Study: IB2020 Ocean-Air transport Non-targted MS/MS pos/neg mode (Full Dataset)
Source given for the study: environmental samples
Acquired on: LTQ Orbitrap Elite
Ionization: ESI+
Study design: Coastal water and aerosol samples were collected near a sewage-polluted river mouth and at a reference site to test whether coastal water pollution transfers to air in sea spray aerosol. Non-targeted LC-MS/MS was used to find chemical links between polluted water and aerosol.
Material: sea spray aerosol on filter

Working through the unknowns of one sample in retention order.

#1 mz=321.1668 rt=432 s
321.166 100% precursor
303.188 3%
303.158 3%
303.123 1%
289.142 3%
289.106 1%
285.185 2%
285.147 1%
277.176 1% C15H26NaO3+ (CO2 lost)
275.199 1%
275.162 3%
263.160 2% C14H24NaO3+ (C2H2O2 lost)
261.146 3% C16H21O3+ (H5NaO2 lost)
261.111 1%
257.190 2%
257.153 1%
247.131 2% C15H19O3+ (CH7NaO2 lost)
243.138 2%
233.153 1% C15H21O2+ (CH5NaO3 lost)
217.121 1% C14H17O2+ (C2H9NaO3 lost)
207.101 1% C12H15O3+ (C4H11NaO2 lost)
205.122 1% C13H17O2+ (C3H9NaO3 lost)
201.090 1% C13H13O2+ (C3H13NaO3 lost)
177.090 1% C11H13O2+ (C5H13NaO3 lost)
173.132 1% C13H17+ (C3H9NaO5 lost)
165.090 1% C10H13O2+ (C6H13NaO3 lost)
163.074 1% C10H11O2+ (C6H15NaO3 lost)
151.074 1% C9H11O2+ (C7H15NaO3 lost)
Call: Likely formula C16H26O5 ([M+Na]+, ion C16H26NaO5+).
Possible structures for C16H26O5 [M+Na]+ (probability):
  Artemether, COC1OC2OC3(C)CCC4C(C)CCC(C1C)C24OO3 12%
  CC1CCC2(C)C(C)C(O)OC3OC4(C)CCC1C32OO4 11%
  something else 77%

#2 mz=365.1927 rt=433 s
365.193 100% precursor
347.183 3% C18H28NaO5+ (H2O lost)
333.167 4% C17H26NaO5+ (CH4O lost)
333.131 3%
321.166 2% C16H26NaO5+ (C2H4O lost)
319.191 3%
305.172 7% C16H26NaO4+ (C2H4O2 lost)
305.136 4% C15H22NaO5+ (C3H8O lost)
291.157 2%
277.141 2% C16H21O4+ (C2H9NaO2 lost)
263.125 2%
261.145 5% C14H22NaO3+ (C4H8O3 lost)
249.109 2% C12H18NaO4+ (C6H12O2 lost)
247.168 1% C16H23O2+ (C2H7NaO4 lost)
239.088 2% C10H16NaO5+ (C8H14O lost)
237.109 1% C11H18NaO4+ (C7H12O2 lost)
235.131 2% C14H19O3+ (C4H11NaO3 lost)
223.094 3% C12H15O4+ (C6H15NaO2 lost)
221.115 2% C11H18NaO3+ (C7H12O3 lost)
219.100 2%
209.077 2% C9H14NaO4+ (C9H16O2 lost)
207.100 2% C12H15O3+ (C6H15NaO3 lost)
205.084 1%
195.099 1%
193.084 3% C11H13O3+ (C7H17NaO3 lost)
181.084 2% C10H13O3+ (C8H17NaO3 lost)
179.068 2%
167.069 1% C9H11O3+ (C9H19NaO3 lost)
Call: Ion formula probably C18H30NaO6+.

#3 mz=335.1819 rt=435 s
335.180 100% precursor
317.209 1%
317.172 3% C17H26NaO4+ (H2O lost)
303.157 1%
303.120 1%
299.199 1%
299.163 1%
291.192 1% C16H28NaO3+ (CO2 lost)
289.177 1% C16H26NaO3+ (CH2O2 lost)
275.161 3% C15H24NaO3+ (C2H4O2 lost)
275.127 2%
271.167 1%
261.146 1% C16H21O3+ (CH7NaO2 lost)
235.130 1% C12H20NaO3+ (C5H8O2 lost)
235.094 1%
231.135 1% C13H20NaO2+ (C4H8O3 lost)
223.093 1% C10H16NaO4+ (C7H12O lost)
217.120 1% C14H17O2+ (C3H11NaO3 lost)
207.099 1%
205.121 1% C13H17O2+ (C4H11NaO3 lost)
203.105 1%
193.121 1% C12H17O2+ (C5H11NaO3 lost)
193.083 1% C9H14NaO3+ (C8H14O2 lost)
163.073 1%
151.074 1% C9H11O2+ (C8H17NaO3 lost)
137.095 1% C9H13O+ (C8H15NaO4 lost)
123.079 1% C8H11O+
95.085 1% C7H11+
Call: Ion formula probably C17H28NaO5+.

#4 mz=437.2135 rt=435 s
437.215 100% precursor
419.203 4% C21H32NaO7+ (H2O lost)
405.190 5%
393.225 4%
393.187 3%
377.192 8% C19H30NaO6+ (C2H4O2 lost)
333.204 5%
333.167 11%
319.151 4% C16H24NaO5+ (C5H10O3 lost)
305.173 4% C18H25O4+ (C3H9NaO4 lost)
293.135 4% C14H22NaO5+ (C7H12O3 lost)
281.099 3% C12H18NaO6+ (C9H16O2 lost)
279.120 4% C13H20NaO5+ (C8H14O3 lost)
277.140 3% C14H22NaO4+ (C7H12O4 lost)
267.083 4% C11H16NaO6+ (C10H18O2 lost)
265.104 5% C12H18NaO5+ (C9H16O3 lost)
253.105 3% C13H17O5+ (C8H17NaO3 lost)
251.125 4% C12H20NaO4+ (C9H14O4 lost)
251.089 3%
239.089 4% C10H16NaO5+ (C11H18O3 lost)
237.110 4% C11H18NaO4+
237.073 4% C10H14NaO5+
235.095 4% C13H15O4+
223.093 6% C10H16NaO4+
219.100 4% C13H15O3+
209.079 5%
207.100 3% C12H15O3+
193.084 4%
Call: Likely formula C21H34O8 ([M+Na]+, ion C21H34NaO8+).

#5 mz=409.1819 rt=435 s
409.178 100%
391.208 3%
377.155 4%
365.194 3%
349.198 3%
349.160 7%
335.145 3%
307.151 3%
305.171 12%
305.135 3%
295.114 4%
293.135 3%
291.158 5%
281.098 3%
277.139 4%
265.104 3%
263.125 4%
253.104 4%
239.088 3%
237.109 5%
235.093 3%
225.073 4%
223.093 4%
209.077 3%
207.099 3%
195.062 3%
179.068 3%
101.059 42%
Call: Ranked ion formulas (unconfirmed): C19H30NaO8+ (96% of fragment height). Precursor loses C2H4O2 to 349.160, C6H10O4 to 263.125.

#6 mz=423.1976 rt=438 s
423.196 100% precursor
391.170 4% C19H28NaO7+ (CH4O lost)
391.132 2%
379.206 4% C19H32NaO6+ (CO2 lost)
363.213 2%
363.175 8% C18H28NaO6+ (C2H4O2 lost)
349.159 2% C17H26NaO6+ (C3H6O2 lost)
323.144 3% C15H24NaO6+ (C5H8O2 lost)
319.186 6% C17H28NaO4+ (C3H4O4 lost)
319.149 4% C16H24NaO5+ (C4H8O3 lost)
305.171 3% C16H26NaO4+ (C4H6O4 lost)
291.155 3% C15H24NaO4+ (C5H8O4 lost)
279.120 3% C13H20NaO5+ (C7H12O3 lost)
267.119 3% C12H20NaO5+ (C8H12O3 lost)
265.104 3% C12H18NaO5+ (C8H14O3 lost)
251.124 3% C12H20NaO4+ (C8H12O4 lost)
251.088 3% C11H16NaO5+ (C9H16O3 lost)
249.108 3% C12H18NaO4+ (C8H14O4 lost)
237.108 3%
235.130 2% C12H20NaO3+ (C8H12O5 lost)
235.093 3% C11H16NaO4+ (C9H16O4 lost)
225.072 3% C9H14NaO5+ (C11H18O3 lost)
223.094 5% C10H16NaO4+
221.114 3% C11H18NaO3+
221.078 3% C10H14NaO4+
209.115 2% C12H17O3+
209.078 4% C9H14NaO4+
193.082 3% C9H14NaO3+
Call: Ion formula probably C20H32NaO8+.

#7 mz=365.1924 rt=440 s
365.193 100% precursor
347.221 2%
347.184 3%
347.148 1%
333.168 3%
333.132 2%
321.166 2% C16H26NaO5+ (C2H4O lost)
319.189 2%
305.173 7% C18H25O4+ (H5NaO2 lost)
305.137 2%
291.156 2%
277.142 2% C16H21O4+ (C2H9NaO2 lost)
261.146 4% C14H22NaO3+ (C4H8O3 lost)
251.125 2% C12H20NaO4+ (C6H10O2 lost)
247.168 2% C16H23O2+ (C2H7NaO4 lost)
237.110 1% C13H17O4+ (C5H13NaO2 lost)
223.093 3% C10H16NaO4+ (C8H14O2 lost)
221.115 1% C11H18NaO3+ (C7H12O3 lost)
221.078 2% C10H14NaO4+ (C8H16O2 lost)
212.118 2% C15H16O+•
209.078 2% C9H14NaO4+ (C9H16O2 lost)
207.099 2%
195.063 1% C10H11O4+ (C8H19NaO2 lost)
193.084 3% C9H14NaO3+ (C9H16O3 lost)
181.085 2% C10H13O3+ (C8H17NaO3 lost)
179.105 2%
127.122 6%
125.095 3% C8H13O+
Call: Ion formula probably C18H30NaO6+.

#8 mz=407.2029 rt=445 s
407.201 100% precursor
389.230 2%
389.191 3% C20H30NaO6+ (H2O lost)
375.177 3% C19H28NaO6+ (CH4O lost)
375.136 2%
363.213 3% C19H32NaO5+ (CO2 lost)
363.174 2%
361.197 2% C19H30NaO5+ (CH2O2 lost)
347.181 5% C18H28NaO5+ (C2H4O2 lost)
347.146 3% C17H24NaO6+ (C3H8O lost)
345.201 2% C19H30NaO4+ (CH2O3 lost)
333.165 2% C17H26NaO5+ (C3H6O2 lost)
321.166 2% C16H26NaO5+ (C4H6O2 lost)
319.150 2% C16H24NaO5+ (C4H8O2 lost)
303.190 2%
303.154 4% C16H24NaO4+ (C4H8O3 lost)
293.136 3% C14H22NaO5+ (C6H10O2 lost)
291.155 2% C15H24NaO4+ (C5H8O3 lost)
277.140 2% C14H22NaO4+ (C6H10O3 lost)
253.104 2% C11H18NaO5+ (C9H14O2 lost)
251.087 2% C11H16NaO5+ (C9H16O2 lost)
249.109 2% C12H18NaO4+ (C8H14O3 lost)
237.108 3% C11H18NaO4+ (C9H14O3 lost)
235.093 2% C11H16NaO4+ (C9H16O3 lost)
223.092 4% C10H16NaO4+ (C10H16O3 lost)
221.114 3% C11H18NaO3+ (C9H14O4 lost)
209.077 2% C9H14NaO4+ (C11H18O3 lost)
193.083 3% C9H14NaO3+
Call: Ion formula probably C20H32NaO7+.

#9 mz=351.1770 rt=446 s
351.177 100% precursor
333.204 3%
333.169 2%
319.151 2% C16H24NaO5+ (CH4O lost)
315.196 1%
315.157 1%
307.188 1%
305.174 1%
291.157 2% C17H23O4+ (H5NaO2 lost)
277.141 1% C14H22NaO4+ (C3H6O2 lost)
273.187 1%
265.141 1% C15H21O4+ (C2H7NaO2 lost)
263.126 1% C15H19O4+ (C2H9NaO2 lost)
251.126 1% C14H19O4+ (C3H9NaO2 lost)
247.166 1% C14H24NaO2+ (C3H4O4 lost)
247.129 1% C13H20NaO3+ (C4H8O3 lost)
237.109 1% C11H18NaO4+ (C6H10O2 lost)
235.131 1% C12H20NaO3+ (C5H8O3 lost)
223.131 1% C13H19O3+ (C4H9NaO3 lost)
223.094 1% C12H15O4+ (C5H13NaO2 lost)
221.117 1% C13H17O3+ (C4H11NaO3 lost)
209.077 2% C9H14NaO4+ (C8H14O2 lost)
207.100 1% C12H15O3+ (C5H13NaO3 lost)
193.083 2% C9H14NaO3+ (C8H14O3 lost)
179.068 1% C8H12NaO3+ (C9H16O3 lost)
165.090 1% C10H13O2+ (C7H15NaO4 lost)
151.075 1% C9H11O2+
123.041 1% C5H8NaO2+
Call: Ion formula probably C17H28NaO6+. This scan alone may not settle the call.

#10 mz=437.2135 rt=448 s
437.215 100% precursor
405.186 3% C20H30NaO7+ (CH4O lost)
393.188 5%
377.192 7% C19H30NaO6+ (C2H4O2 lost)
377.154 4% C18H26NaO7+ (C3H8O lost)
363.173 3%
333.203 5%
333.167 11%
321.167 3% C16H26NaO5+ (C5H8O3 lost)
305.171 3% C16H26NaO4+ (C5H8O4 lost)
295.116 3% C15H19O6+ (C6H15NaO2 lost)
279.118 4% C13H20NaO5+ (C8H14O3 lost)
265.104 5% C12H18NaO5+ (C9H16O3 lost)
263.124 3% C13H20NaO4+ (C8H14O4 lost)
251.125 3% C12H20NaO4+ (C9H14O4 lost)
251.089 4% C11H16NaO5+ (C10H18O3 lost)
249.108 3% C12H18NaO4+ (C9H16O4 lost)
239.088 4% C10H16NaO5+ (C11H18O3 lost)
237.110 4% C13H17O4+
235.132 3% C14H19O3+
225.073 4% C9H14NaO5+
223.132 5% C13H19O3+
223.093 6% C10H16NaO4+
221.114 3% C11H18NaO3+
209.078 5% C9H14NaO4+
207.098 4% C10H16NaO3+
193.083 6% C9H14NaO3+
179.068 4%
Call: Ion formula probably C21H34NaO8+. The call may need more than this one scan.

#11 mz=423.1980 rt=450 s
423.195 100% precursor
379.206 3% C19H32NaO6+ (CO2 lost)
363.214 4%
363.175 10% C18H28NaO6+ (C2H4O2 lost)
321.166 3% C16H26NaO5+ (C4H6O3 lost)
319.186 6% C17H28NaO4+ (C3H4O4 lost)
319.151 5% C16H24NaO5+ (C4H8O3 lost)
309.169 3% C17H25O5+ (C3H7NaO3 lost)
305.169 5%
291.157 3%
267.120 3% C12H20NaO5+ (C8H12O3 lost)
265.104 3% C12H18NaO5+ (C8H14O3 lost)
253.103 4% C11H18NaO5+ (C9H14O3 lost)
251.125 3% C12H20NaO4+ (C8H12O4 lost)
249.108 3% C12H18NaO4+ (C8H14O4 lost)
240.230 3%
239.089 3% C10H16NaO5+ (C10H16O3 lost)
237.109 3% C11H18NaO4+ (C9H14O4 lost)
235.131 3% C14H19O3+ (C6H13NaO5 lost)
225.072 3% C9H14NaO5+ (C11H18O3 lost)
223.093 4% C10H16NaO4+
221.114 4% C11H18NaO3+
209.078 5% C9H14NaO4+
207.099 4%
193.083 4% C9H14NaO3+
179.068 3% C8H12NaO3+
177.089 3% C11H13O2+
137.058 3% C8H9O2+
Call: Ion formula probably C20H32NaO8+.

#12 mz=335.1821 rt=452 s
335.182 100% precursor
317.210 2%
317.173 2%
317.138 1%
303.158 1%
303.121 1%
299.200 1%
299.163 1%
291.192 1% C16H28NaO3+ (CO2 lost)
289.179 1%
277.141 1%
275.162 3% C17H23O3+ (H5NaO2 lost)
275.127 1%
261.147 1% C16H21O3+ (CH7NaO2 lost)
261.111 1%
257.153 1% C17H21O2+ (H7NaO3 lost)
223.094 1% C10H16NaO4+ (C7H12O lost)
221.115 1% C11H18NaO3+ (C6H10O2 lost)
207.136 1% C13H19O2+ (C4H9NaO3 lost)
205.121 1% C13H17O2+ (C4H11NaO3 lost)
193.084 1%
179.107 1% C11H15O2+ (C6H13NaO3 lost)
165.090 1% C10H13O2+ (C7H15NaO3 lost)
151.075 1% C9H11O2+ (C8H17NaO3 lost)
123.080 1% C8H11O+
109.065 1% C7H9O+
107.085 1% C8H11+
95.085 1% C7H11+
Call: Ion formula probably C17H28NaO5+. This scan alone may not settle the call.

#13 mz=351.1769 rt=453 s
351.176 100% precursor
333.204 3%
333.167 2% C17H26NaO5+ (H2O lost)
319.150 2% C16H24NaO5+ (CH4O lost)
315.194 2%
315.156 1%
305.209 1%
305.172 1% C16H26NaO4+ (CH2O2 lost)
291.156 2% C15H24NaO4+ (C2H4O2 lost)
289.213 1%
263.162 1% C16H23O3+ (CH5NaO3 lost)
251.124 1% C12H20NaO4+ (C5H8O2 lost)
247.130 1% C13H20NaO3+ (C4H8O3 lost)
239.089 1% C12H15O5+ (C5H13NaO lost)
237.109 4% C11H18NaO4+ (C6H10O2 lost)
235.131 1% C14H19O3+ (C3H9NaO3 lost)
223.093 2% C10H16NaO4+ (C7H12O2 lost)
221.114 1% C11H18NaO3+ (C6H10O3 lost)
209.077 2% C9H14NaO4+ (C8H14O2 lost)
207.099 2% C10H16NaO3+ (C7H12O3 lost)
195.099 1% C9H16NaO3+ (C8H12O3 lost)
195.062 1% C8H12NaO4+ (C9H16O2 lost)
193.083 2% C9H14NaO3+ (C8H14O3 lost)
181.084 1% C8H14NaO3+ (C9H14O3 lost)
179.068 1%
165.090 1% C10H13O2+ (C7H15NaO4 lost)
151.074 1% C9H11O2+
123.041 2% C5H8NaO2+
Call: Ion formula probably C17H28NaO6+. This scan alone may not settle the call.

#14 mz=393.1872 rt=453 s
393.185 100% precursor
375.213 3%
361.159 4% C18H26NaO6+ (CH4O lost)
349.198 3% C18H30NaO5+ (CO2 lost)
335.180 2% C17H28NaO5+ (C2H2O2 lost)
333.201 2%
333.166 5% C17H26NaO5+ (C2H4O2 lost)
319.149 2% C16H24NaO5+ (C3H6O2 lost)
305.171 3% C16H26NaO4+ (C3H4O3 lost)
291.155 2% C15H24NaO4+ (C4H6O3 lost)
289.175 3% C16H26NaO3+ (C3H4O4 lost)
289.140 3% C15H22NaO4+ (C4H8O3 lost)
279.155 2% C14H24NaO4+ (C5H6O3 lost)
277.140 2% C14H22NaO4+ (C5H8O3 lost)
263.123 2% C13H20NaO4+ (C6H10O3 lost)
239.087 2% C10H16NaO5+ (C9H14O2 lost)
237.108 2% C11H18NaO4+ (C8H12O3 lost)
235.130 2% C12H20NaO3+ (C7H10O4 lost)
223.094 2% C10H16NaO4+ (C9H14O3 lost)
221.114 3% C11H18NaO3+ (C8H12O4 lost)
211.058 2%
209.077 3% C9H14NaO4+ (C10H16O3 lost)
207.100 2% C12H15O3+ (C7H15NaO4 lost)
193.083 3% C9H14NaO3+
181.084 2%
179.068 2% C8H12NaO3+
165.090 2% C10H13O2+
123.080 2% C8H11O+
Call: Ion formula probably C19H30NaO7+.

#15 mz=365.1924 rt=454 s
365.193 100% precursor
347.220 2%
347.182 3% C18H28NaO5+ (H2O lost)
333.167 2% C17H26NaO5+ (CH4O lost)
321.168 2%
319.188 2% C17H28NaO4+ (CH2O2 lost)
307.152 1%
305.172 5% C16H26NaO4+ (C2H4O2 lost)
305.136 2%
291.158 2% C17H23O4+ (CH7NaO2 lost)
277.141 1% C14H22NaO4+ (C4H8O2 lost)
263.125 2%
261.147 2% C16H21O3+ (C2H9NaO3 lost)
251.125 1% C12H20NaO4+ (C6H10O2 lost)
239.089 1% C10H16NaO5+ (C8H14O lost)
237.110 3% C13H17O4+ (C5H13NaO2 lost)
223.093 3% C10H16NaO4+ (C8H14O2 lost)
221.115 2% C11H18NaO3+ (C7H12O3 lost)
209.078 2% C9H14NaO4+ (C9H16O2 lost)
195.100 2% C11H15O3+ (C7H15NaO3 lost)
195.062 1% C8H12NaO4+ (C10H18O2 lost)
193.083 2% C9H14NaO3+ (C9H16O3 lost)
181.084 1% C10H13O3+ (C8H17NaO3 lost)
165.090 2% C10H13O2+
151.075 2% C9H11O2+
149.096 1% C10H13O+
139.075 1% C8H11O2+
99.044 1% C5H7O2+
Call: Ion formula probably C18H30NaO6+.

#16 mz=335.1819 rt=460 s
335.183 100% precursor
317.211 2%
317.174 2%
303.158 1%
303.122 1%
293.135 1% C14H22NaO5+ (C3H6 lost)
289.216 1%
289.179 1%
277.142 1%
275.161 2% C15H24NaO3+ (C2H4O2 lost)
275.127 1%
261.148 1% C16H21O3+ (CH7NaO2 lost)
247.132 1% C15H19O3+ (C2H9NaO2 lost)
231.136 1% C15H19O2+ (C2H9NaO3 lost)
221.116 1% C13H17O3+ (C4H11NaO2 lost)
219.137 1% C14H19O2+ (C3H9NaO3 lost)
193.083 1% C9H14NaO3+ (C8H14O2 lost)
179.069 1% C10H11O3+ (C7H17NaO2 lost)
149.095 1% C10H13O+ (C7H15NaO4 lost)
137.096 1% C9H13O+ (C8H15NaO4 lost)
135.081 1% C9H11O+
109.101 1% C8H13+
Call: Ion formula probably C17H28NaO5+. This scan alone may not settle the call.

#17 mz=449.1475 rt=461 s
417.184 4%
405.221 4%
393.085 100% C15H23O8P2+ (C4H8 lost)
389.191 6%
345.169 6%
337.022 88% C11H15O8P2+ (C8H16 lost)
279.001 4%
277.139 4%
260.991 25% C5H11O8P2+ (C14H20 lost)
147.116 6% C11H15+
83.049 3%
Call: Ion formula probably C19H31O8P2+. This scan alone may not settle the call.
Possible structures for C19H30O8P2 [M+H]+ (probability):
  CC(C)(C)c1ccc(OP2(=O)OCC3(COP(=O)(O)OC3)CO2)c(C(C)(C)C)c1 32%
  something else 68%

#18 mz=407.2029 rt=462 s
407.201 100% precursor
389.232 3%
389.191 2% C20H30NaO6+ (H2O lost)
375.177 3% C19H28NaO6+ (CH4O lost)
363.212 3% C19H32NaO5+ (CO2 lost)
349.198 2% C18H30NaO5+ (C2H2O2 lost)
347.182 5% C18H28NaO5+ (C2H4O2 lost)
347.143 2% C17H24NaO6+ (C3H8O lost)
333.168 2% C19H25O5+ (CH7NaO2 lost)
303.192 2% C17H28NaO3+ (C3H4O4 lost)
303.155 3% C16H24NaO4+ (C4H8O3 lost)
293.135 2% C14H22NaO5+ (C6H10O2 lost)
279.120 2% C13H20NaO5+ (C7H12O2 lost)
277.140 2% C14H22NaO4+ (C6H10O3 lost)
265.104 2% C12H18NaO5+ (C8H14O2 lost)
263.162 2% C14H24NaO3+ (C6H8O4 lost)
251.125 3% C12H20NaO4+ (C8H12O3 lost)
251.087 2% C11H16NaO5+ (C9H16O2 lost)
237.109 2% C11H18NaO4+ (C9H14O3 lost)
235.129 2% C12H20NaO3+ (C8H12O4 lost)
235.095 3% C13H15O4+ (C7H17NaO3 lost)
233.114 3% C12H18NaO3+ (C8H14O4 lost)
223.093 3% C10H16NaO4+ (C10H16O3 lost)
221.114 2% C11H18NaO3+ (C9H14O4 lost)
219.099 2% C11H16NaO3+ (C9H16O4 lost)
209.078 2% C9H14NaO4+ (C11H18O3 lost)
193.084 3% C11H13O3+
179.068 2% C8H12NaO3+
Call: Ion formula probably C20H32NaO7+.

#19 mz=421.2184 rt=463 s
421.220 100% precursor
403.208 3% C21H32NaO6+ (H2O lost)
389.191 4% C20H30NaO6+ (CH4O lost)
377.193 3%
375.214 2% C20H32NaO5+ (CH2O2 lost)
361.199 6%
361.161 3% C18H26NaO6+ (C3H8O lost)
359.257 3%
333.203 4%
317.173 4%
305.172 3%
277.142 2% C16H21O4+ (C5H13NaO3 lost)
265.105 2% C12H18NaO5+ (C9H16O2 lost)
251.125 3% C12H20NaO4+ (C9H14O3 lost)
239.088 3% C10H16NaO5+ (C11H18O2 lost)
237.111 2% C13H17O4+ (C8H17NaO3 lost)
235.130 2% C12H20NaO3+ (C9H14O4 lost)
225.073 2% C9H14NaO5+ (C12H20O2 lost)
223.094 4%
221.116 3% C13H17O3+
221.078 2% C10H14NaO4+
209.077 4% C9H14NaO4+
207.100 2% C12H15O3+
193.084 3% C9H14NaO3+
151.076 2%
149.096 2% C10H13O+
123.080 2% C8H11O+
123.042 2% C5H8NaO2+
Call: Likely formula C21H34O7 ([M+Na]+, ion C21H34NaO7+).
